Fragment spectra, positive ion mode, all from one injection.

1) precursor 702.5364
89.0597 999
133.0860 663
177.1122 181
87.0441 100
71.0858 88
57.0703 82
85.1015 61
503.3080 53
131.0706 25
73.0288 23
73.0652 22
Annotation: Ion formula probably C35H76NO12+. tR 5.0 min.
Peaks:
  m/z 57.0703 C4H9+
  m/z 71.0858 C5H11+
  m/z 85.1015 C6H13+
  m/z 87.0441 C4H7O2+
  m/z 89.0597 C4H9O2+
  m/z 133.0860 C6H13O3+
  m/z 177.1122 C8H17O4+
  m/z 503.3080 C22H47O12+
Structure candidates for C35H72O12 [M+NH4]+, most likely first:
  CCCCCCCCCCCCCOCCOCCOCCOCCOCCOCCOCCOCCOCCOCCOCCO: 41%
  something else: 59%

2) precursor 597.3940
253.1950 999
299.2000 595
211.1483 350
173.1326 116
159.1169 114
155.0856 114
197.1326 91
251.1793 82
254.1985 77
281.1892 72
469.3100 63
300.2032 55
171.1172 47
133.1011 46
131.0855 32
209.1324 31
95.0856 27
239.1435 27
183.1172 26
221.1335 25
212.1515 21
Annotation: Composition C40H53O4+; not identified further. Class: Prenol lipids. This scan alone may not settle the call. tR 5.0 min.
Peaks:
  m/z 133.1011 C10H13+
  m/z 155.0856 C12H11+
  m/z 159.1169 C12H15+
  m/z 171.1172 C13H15+
  m/z 173.1326 C13H17+
  m/z 197.1326 C15H17+
  m/z 211.1483 C16H19+
  m/z 251.1793 C19H23+
  m/z 253.1950 C19H25+
  m/z 281.1892 C20H25O+
  m/z 299.2000 C20H27O2+
  m/z 469.3100 C33H41O2+

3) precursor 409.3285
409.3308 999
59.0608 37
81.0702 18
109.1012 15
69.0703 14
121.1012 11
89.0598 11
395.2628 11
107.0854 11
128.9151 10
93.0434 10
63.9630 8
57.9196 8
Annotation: Fragments with one fitting formula: 121.1012 C9H13+, 109.1012 C8H13+, 107.0854 C8H11+, 89.0598 C4H9O2+, 81.0702 C6H9+, 69.0703 C5H9+, 59.0608 C2H7N2+. Often a marker: 89.0598 (polyethylene glycol unit); isomers are possible. Tentative formulas, best first: C21H41N6O2+ 0.10. tR 5.1 min.

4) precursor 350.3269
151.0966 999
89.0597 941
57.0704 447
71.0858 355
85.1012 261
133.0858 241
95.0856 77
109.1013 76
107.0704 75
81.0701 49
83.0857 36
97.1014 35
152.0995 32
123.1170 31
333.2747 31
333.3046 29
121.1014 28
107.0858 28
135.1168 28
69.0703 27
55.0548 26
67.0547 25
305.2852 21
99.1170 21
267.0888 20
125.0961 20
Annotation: [M+NH4]+ of C19H40O4; a weak lead is 2-[2-(2-tridecoxyethoxy)ethoxy]ethanol, CCCCCCCCCCCCCOCCOCCOCCO or something close to it. Class: Organooxygen compounds. tR 5.1 min.
Peaks:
  m/z 57.0704 C4H9+
  m/z 71.0858 C5H11+
  m/z 81.0701 C6H9+
  m/z 85.1012 C6H13+
  m/z 95.0856 C7H11+
  m/z 107.0704 C4H11O3+
  m/z 109.1013 C8H13+
  m/z 151.0966 C6H15O4+
Structure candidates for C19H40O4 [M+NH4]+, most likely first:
  2-[2-(2-tridecoxyethoxy)ethoxy]ethanol, CCCCCCCCCCCCCOCCOCCOCCO: 58%
  2-[2-[2-(11-methyldodecoxy)ethoxy]ethoxy]ethanol, CC(C)CCCCCCCCCCOCCOCCOCCO: 7%
  something else: 35%

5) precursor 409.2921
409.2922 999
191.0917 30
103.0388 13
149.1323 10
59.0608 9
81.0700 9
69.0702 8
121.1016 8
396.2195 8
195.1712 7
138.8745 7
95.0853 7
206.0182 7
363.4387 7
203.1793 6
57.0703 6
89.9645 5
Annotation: Fragments with one fitting formula: 149.1323 C11H17+, 121.1016 C9H13+, 103.0388 C4H7O3+, 95.0853 C7H11+, 81.0700 C6H9+, 69.0702 C5H9+, 59.0608 C2H7N2+, 57.0703 C4H9+. tR 5.1 min.

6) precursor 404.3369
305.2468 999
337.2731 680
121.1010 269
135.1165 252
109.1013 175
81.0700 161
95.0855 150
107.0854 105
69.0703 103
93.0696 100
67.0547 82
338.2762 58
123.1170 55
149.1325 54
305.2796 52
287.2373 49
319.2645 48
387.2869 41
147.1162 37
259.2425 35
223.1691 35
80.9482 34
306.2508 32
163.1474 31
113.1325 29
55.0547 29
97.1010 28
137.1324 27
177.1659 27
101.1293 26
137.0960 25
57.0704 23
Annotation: Ion formula probably C22H46NO5+. tR 5.1 min.
Peaks:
  m/z 67.0547 C5H7+
  m/z 69.0703 C5H9+
  m/z 81.0700 C6H9+
  m/z 93.0696 C7H9+
  m/z 95.0855 C7H11+
  m/z 107.0854 C8H11+
  m/z 109.1013 C8H13+
  m/z 121.1010 C9H13+
  m/z 123.1170 C9H15+
  m/z 135.1165 C10H15+
  m/z 149.1325 C11H17+
  m/z 287.2373 C20H31O+
  m/z 305.2468 C20H33O2+
  m/z 319.2645 C21H35O2+
  m/z 337.2731 C21H37O3+

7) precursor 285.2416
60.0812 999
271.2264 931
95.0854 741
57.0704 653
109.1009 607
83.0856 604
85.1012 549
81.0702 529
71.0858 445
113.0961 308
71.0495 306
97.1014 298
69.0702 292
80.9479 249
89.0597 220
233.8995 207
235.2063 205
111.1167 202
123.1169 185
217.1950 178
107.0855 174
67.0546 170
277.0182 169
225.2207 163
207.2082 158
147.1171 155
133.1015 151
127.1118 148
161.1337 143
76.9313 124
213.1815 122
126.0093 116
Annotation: C17H33O3+; most likely C17H32O3 as [M+H]+. No structure assigned. tR 5.1 min.
Peaks:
  m/z 57.0704 C4H9+
  m/z 67.0546 C5H7+
  m/z 69.0702 C5H9+
  m/z 71.0495 C4H7O+
  m/z 71.0858 C5H11+
  m/z 81.0702 C6H9+
  m/z 83.0856 C6H11+
  m/z 85.1012 C6H13+
  m/z 95.0854 C7H11+
  m/z 97.1014 C7H13+
  m/z 107.0855 C8H11+
  m/z 109.1009 C8H13+
  m/z 111.1167 C8H15+
  m/z 113.0961 C7H13O+
  m/z 123.1169 C9H15+
  m/z 127.1118 C8H15O+
  m/z 133.1015 C10H13+
  m/z 147.1171 C11H15+
  m/z 217.1950 C16H25+
  m/z 225.2207 C15H29O+
  m/z 235.2063 C16H27O+
  m/z 271.2264 C16H31O3+

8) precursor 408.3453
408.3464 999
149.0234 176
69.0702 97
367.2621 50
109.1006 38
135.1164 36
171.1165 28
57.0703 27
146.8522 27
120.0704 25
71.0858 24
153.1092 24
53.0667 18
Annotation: Fragments with one fitting formula: 171.1165 C13H15+, 135.1164 C10H15+, 109.1006 C8H13+, 71.0858 C5H11+, 69.0702 C5H9+, 57.0703 C4H9+. tR 5.1 min.

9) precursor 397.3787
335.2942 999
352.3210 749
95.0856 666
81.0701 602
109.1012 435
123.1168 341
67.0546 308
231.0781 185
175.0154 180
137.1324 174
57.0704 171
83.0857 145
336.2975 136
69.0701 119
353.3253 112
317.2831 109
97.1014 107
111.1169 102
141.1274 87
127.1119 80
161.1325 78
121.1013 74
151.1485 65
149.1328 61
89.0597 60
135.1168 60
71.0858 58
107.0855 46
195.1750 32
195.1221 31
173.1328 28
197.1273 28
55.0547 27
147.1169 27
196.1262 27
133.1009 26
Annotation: Ion formula probably C24H49N2O2+. This ion alone may not settle the call. tR 5.1 min.
Peaks:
  m/z 57.0704 C4H9+
  m/z 67.0546 C5H7+
  m/z 69.0701 C5H9+
  m/z 71.0858 C5H11+
  m/z 81.0701 C6H9+
  m/z 83.0857 C6H11+
  m/z 95.0856 C7H11+
  m/z 97.1014 C7H13+
  m/z 107.0855 C8H11+
  m/z 109.1012 C8H13+
  m/z 111.1169 C8H15+
  m/z 121.1013 C9H13+
  m/z 123.1168 C9H15+
  m/z 127.1119 C8H15O+
  m/z 135.1168 C10H15+
  m/z 137.1324 C10H17+
  m/z 141.1274 C9H17O+
  m/z 149.1328 C11H17+
  m/z 151.1485 C11H19+
  m/z 161.1325 C12H17+
  m/z 352.3210 C22H42NO2+

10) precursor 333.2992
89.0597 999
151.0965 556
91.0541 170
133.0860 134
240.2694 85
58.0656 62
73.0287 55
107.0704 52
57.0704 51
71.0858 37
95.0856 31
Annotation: [M+H]+ of C19H40O4; a weak lead is 2-[2-(2-tridecoxyethoxy)ethoxy]ethanol, CCCCCCCCCCCCCOCCOCCOCCO or something close to it. tR 5.1 min.
Peaks:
  m/z 57.0704 C4H9+
  m/z 73.0287 C3H5O2+
  m/z 91.0541 C7H7+
  m/z 107.0704 C4H11O3+
  m/z 151.0965 C6H15O4+
Structure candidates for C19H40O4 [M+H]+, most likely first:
  2-[2-(2-tridecoxyethoxy)ethoxy]ethanol, CCCCCCCCCCCCCOCCOCCOCCO: 60%
  2-[2-[2-(11-methyldodecoxy)ethoxy]ethoxy]ethanol, CC(C)CCCCCCCCCCOCCOCCOCCO: 4%
  something else: 36%

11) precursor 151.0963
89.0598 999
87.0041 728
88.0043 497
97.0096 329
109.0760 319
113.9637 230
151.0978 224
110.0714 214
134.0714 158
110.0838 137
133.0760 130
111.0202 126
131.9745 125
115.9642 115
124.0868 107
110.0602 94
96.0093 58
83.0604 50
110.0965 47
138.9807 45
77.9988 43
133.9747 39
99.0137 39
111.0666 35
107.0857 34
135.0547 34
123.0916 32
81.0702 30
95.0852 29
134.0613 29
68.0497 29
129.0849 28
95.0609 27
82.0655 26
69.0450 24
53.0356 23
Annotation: Precursor loses HCN to 124.0868. Fragments with one fitting formula: 109.0760 C6H9N2+, 89.0598 C4H9O2+, 83.0604 C4H7N2+. Often a marker: 89.0598 (polyethylene glycol unit); isomers are possible. tR 5.2 min.

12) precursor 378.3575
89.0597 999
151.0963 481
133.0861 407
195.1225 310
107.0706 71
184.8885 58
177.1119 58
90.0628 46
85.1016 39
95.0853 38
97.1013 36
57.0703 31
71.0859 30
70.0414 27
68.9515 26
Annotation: [M+NH4]+ of C21H44O4; a weak lead is 2-[2-(2-pentadecoxyethoxy)ethoxy]ethanol, CCCCCCCCCCCCCCCOCCOCCOCCO or something close to it. Class: Organooxygen compounds. tR 5.2 min.
Peaks:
  m/z 107.0706 C4H11O3+
  m/z 151.0963 C6H15O4+
Structure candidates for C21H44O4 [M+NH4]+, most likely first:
  2-[2-(2-pentadecoxyethoxy)ethoxy]ethanol, CCCCCCCCCCCCCCCOCCOCCOCCO: 37%
  something else: 63%

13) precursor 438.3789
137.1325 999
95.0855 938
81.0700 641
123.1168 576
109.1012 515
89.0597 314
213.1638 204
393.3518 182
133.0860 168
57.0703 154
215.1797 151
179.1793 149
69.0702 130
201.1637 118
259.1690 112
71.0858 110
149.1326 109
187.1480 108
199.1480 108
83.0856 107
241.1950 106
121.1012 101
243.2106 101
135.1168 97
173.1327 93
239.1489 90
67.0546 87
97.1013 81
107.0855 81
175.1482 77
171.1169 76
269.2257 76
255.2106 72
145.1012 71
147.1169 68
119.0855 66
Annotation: Ion formula probably C23H52NO6+. tR 5.2 min.
Peaks:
  m/z 57.0703 C4H9+
  m/z 67.0546 C5H7+
  m/z 69.0702 C5H9+
  m/z 71.0858 C5H11+
  m/z 81.0700 C6H9+
  m/z 83.0856 C6H11+
  m/z 95.0855 C7H11+
  m/z 97.1013 C7H13+
  m/z 107.0855 C8H11+
  m/z 109.1012 C8H13+
  m/z 119.0855 C9H11+
  m/z 121.1012 C9H13+
  m/z 123.1168 C9H15+
  m/z 135.1168 C10H15+
  m/z 137.1325 C10H17+
  m/z 145.1012 C11H13+
  m/z 147.1169 C11H15+
  m/z 149.1326 C11H17+
  m/z 171.1169 C13H15+
  m/z 173.1327 C13H17+
  m/z 175.1482 C13H19+
  m/z 179.1793 C13H23+
  m/z 187.1480 C14H19+
  m/z 199.1480 C15H19+
  m/z 201.1637 C15H21+
  m/z 213.1638 C16H21+
  m/z 215.1797 C16H23+
  m/z 239.1489 C10H23O6+
Structure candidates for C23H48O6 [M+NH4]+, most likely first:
  2-[2-[2-[2-(2-tridecoxyethoxy)ethoxy]ethoxy]ethoxy]ethanol, CCCCCCCCCCCCCOCCOCCOCCOCCOCCO: 18%
  something else: 82%

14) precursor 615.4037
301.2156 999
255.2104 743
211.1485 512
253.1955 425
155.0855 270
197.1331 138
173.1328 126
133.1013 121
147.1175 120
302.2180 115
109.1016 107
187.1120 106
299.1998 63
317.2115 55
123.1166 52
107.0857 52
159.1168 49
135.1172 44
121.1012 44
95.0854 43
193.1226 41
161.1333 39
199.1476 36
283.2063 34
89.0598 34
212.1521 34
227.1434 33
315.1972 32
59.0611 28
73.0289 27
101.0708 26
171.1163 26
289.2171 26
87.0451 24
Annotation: Ion formula probably C40H55O5+. This ion alone may not settle the call. tR 5.2 min.
Peaks:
  m/z 95.0854 C7H11+
  m/z 107.0857 C8H11+
  m/z 109.1016 C8H13+
  m/z 121.1012 C9H13+
  m/z 123.1166 C9H15+
  m/z 133.1013 C10H13+
  m/z 135.1172 C10H15+
  m/z 147.1175 C11H15+
  m/z 155.0855 C12H11+
  m/z 159.1168 C12H15+
  m/z 173.1328 C13H17+
  m/z 187.1120 C13H15O+
  m/z 193.1226 C12H17O2+
  m/z 197.1331 C15H17+
  m/z 211.1485 C16H19+
  m/z 253.1955 C19H25+
  m/z 255.2104 C19H27+
  m/z 299.1998 C20H27O2+
  m/z 301.2156 C20H29O2+
  m/z 317.2115 C20H29O3+

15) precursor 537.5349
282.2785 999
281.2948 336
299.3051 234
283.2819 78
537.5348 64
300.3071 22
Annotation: [M+H]+ of C34H68N2O2; a weak lead is N-[2-(hexadecanoylamino)ethyl]hexadecanamide, CCCCCCCCCCCCCCCC(=O)NCCNC(=O)CCCCCCCCCCCCCCC or something close to it. tR 5.2 min.
Peaks:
  m/z 281.2948 C18H37N2+
  m/z 282.2785 C18H36NO+
  m/z 299.3051 C18H39N2O+
  m/z 537.5348 C34H69N2O2+ (precursor)
Structure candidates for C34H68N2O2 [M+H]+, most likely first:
  N-[2-(hexadecanoylamino)ethyl]hexadecanamide, CCCCCCCCCCCCCCCC(=O)NCCNC(=O)CCCCCCCCCCCCCCC: 68%
  something else: 32%

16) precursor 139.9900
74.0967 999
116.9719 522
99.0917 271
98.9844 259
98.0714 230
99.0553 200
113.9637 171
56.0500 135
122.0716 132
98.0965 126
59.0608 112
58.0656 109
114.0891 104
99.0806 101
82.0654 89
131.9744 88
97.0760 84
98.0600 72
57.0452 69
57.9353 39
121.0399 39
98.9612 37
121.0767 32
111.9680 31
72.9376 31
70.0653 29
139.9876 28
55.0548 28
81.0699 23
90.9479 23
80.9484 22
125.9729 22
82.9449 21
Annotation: Likely inorganic or metal-containing ion. This scan alone may not settle the call. tR 5.2 min.

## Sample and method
Source given for the study: environmental samples
Mass spectrometer: Q Exactive
Preparation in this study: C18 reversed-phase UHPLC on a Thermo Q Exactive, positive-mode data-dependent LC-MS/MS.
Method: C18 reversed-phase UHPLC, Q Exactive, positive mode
Study: EMP 500 Metabolomics
